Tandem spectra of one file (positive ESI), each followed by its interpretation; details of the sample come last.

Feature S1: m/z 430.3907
311.296 999 <C20H39O2+>
312.299 175
430.392 115 <precursor>
Annotation: [M]+ of C25H52NO4; a weak lead is bis(2-hydroxyethyl)-methyl-(2-octadecanoyloxyethyl)azanium, CCCCCCCCCCCCCCCCCC(=O)OCC[N+](C)(CCO)CCO or something close to it. Observed at 8.0 min.
Candidates, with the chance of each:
- bis(2-hydroxyethyl)-methyl-(2-octadecanoyloxyethyl)azanium, CCCCCCCCCCCCCCCCCC(=O)OCC[N+](C)(CCO)CCO as [M]+ 0.62
- 2-(2-prop-2-enoxyethoxy)ethyl octadecanoate, C=CCOCCOCCOC(=O)CCCCCCCCCCCCCCCCC as [M+NH4]+ 0.04
- 2-[2-[2-(methylamino)ethoxy]ethoxy]ethyl octadecanoate, CCCCCCCCCCCCCCCCCC(=O)OCCOCCOCCNC as [M+H]+ 0.03
- none of these 0.31

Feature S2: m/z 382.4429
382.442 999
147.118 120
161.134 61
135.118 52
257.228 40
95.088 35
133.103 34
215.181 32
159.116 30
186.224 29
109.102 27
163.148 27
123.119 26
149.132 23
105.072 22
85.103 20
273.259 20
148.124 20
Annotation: Ranked ion formulas (unconfirmed): C26H56N+ 0.55. If C26H56N+: assigned ions: 186.224 C12H28N+, 85.103 C6H13+. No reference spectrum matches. Observed at 9.4 min.

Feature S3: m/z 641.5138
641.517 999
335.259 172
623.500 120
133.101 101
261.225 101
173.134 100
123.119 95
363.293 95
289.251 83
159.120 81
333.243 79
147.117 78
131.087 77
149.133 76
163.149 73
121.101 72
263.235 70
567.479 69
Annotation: C41H69O5+; most likely C41H68O5 as [M+H]+. No structure assigned. Observed at 10.1 min.

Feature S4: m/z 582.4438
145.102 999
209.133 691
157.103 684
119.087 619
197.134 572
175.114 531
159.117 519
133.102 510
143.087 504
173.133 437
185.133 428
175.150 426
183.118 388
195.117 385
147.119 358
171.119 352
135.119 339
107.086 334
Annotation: Fragments with one fitting formula: 171.119 C13H15+, 157.103 C12H13+, 147.119 C11H15+, 145.102 C11H13+, 143.087 C11H11+, 133.102 C10H13+, 119.087 C9H11+, 107.086 C8H11+. No confident formula. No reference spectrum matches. Observed at 10.6 min.

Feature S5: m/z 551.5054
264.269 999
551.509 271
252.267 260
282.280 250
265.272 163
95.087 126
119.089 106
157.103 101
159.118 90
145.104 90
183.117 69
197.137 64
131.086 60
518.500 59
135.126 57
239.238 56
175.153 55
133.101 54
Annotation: Best ion formula, uncertain: C35H67O4+. A better scan would help confirm this. Some main peaks are unassigned, so the spectrum may be mixed. Observed at 11.0 min.

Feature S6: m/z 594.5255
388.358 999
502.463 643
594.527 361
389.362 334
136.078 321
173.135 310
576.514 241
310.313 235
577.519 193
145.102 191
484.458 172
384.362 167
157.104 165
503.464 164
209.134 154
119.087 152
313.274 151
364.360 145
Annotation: Losses from the precursor: H2O to 576.514. Fragments with one fitting formula: 145.102 C11H13+, 119.087 C9H11+. No confident formula. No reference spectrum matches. Observed at 11.1 min.

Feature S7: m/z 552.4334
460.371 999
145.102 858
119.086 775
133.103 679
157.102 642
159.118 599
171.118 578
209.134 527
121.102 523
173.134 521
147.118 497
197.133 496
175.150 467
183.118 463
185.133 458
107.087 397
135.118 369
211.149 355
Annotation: Fragments with one fitting formula: 173.134 C13H17+, 171.118 C13H15+, 159.118 C12H15+, 157.102 C12H13+, 147.118 C11H15+, 145.102 C11H13+, 135.118 C10H15+, 133.103 C10H13+, 121.102 C9H13+, 119.086 C9H11+, 107.087 C8H11+. No confident formula. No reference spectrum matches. Observed at 11.2 min.

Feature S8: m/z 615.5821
615.582 999 <precursor>
559.519 78 <C34H68N2NaO2+ (C4H8 lost)>
145.101 33
612.909 28
Annotation: [M+Na]+ of C38H76N2O2; a weak lead is CCCCCCCCCCCCCCCCCC(=O)NCCNC(=O)CCCCCCCCCCCCCCCCC or something close to it. Likely class: Fatty Acyls. Another ion of the same compound would help confirm this. Observed at 11.9 min.

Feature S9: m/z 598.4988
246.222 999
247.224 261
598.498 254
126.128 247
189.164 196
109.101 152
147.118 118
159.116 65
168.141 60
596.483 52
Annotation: Fragments with one fitting formula: 147.118 C11H15+, 126.128 C8H16N+, 109.101 C8H13+. No confident formula. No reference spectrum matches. Observed at 13.0 min.

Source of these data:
Source given for the study: food metagenome
Mass spectrometer: maXis
Run details: extract: ethanol; food type: Pepper_sweet_red_raw; method: C18 RP-UHPLC, positive mode, Bruker maXis Impact; setting: food; material: bell pepper, orange
Project: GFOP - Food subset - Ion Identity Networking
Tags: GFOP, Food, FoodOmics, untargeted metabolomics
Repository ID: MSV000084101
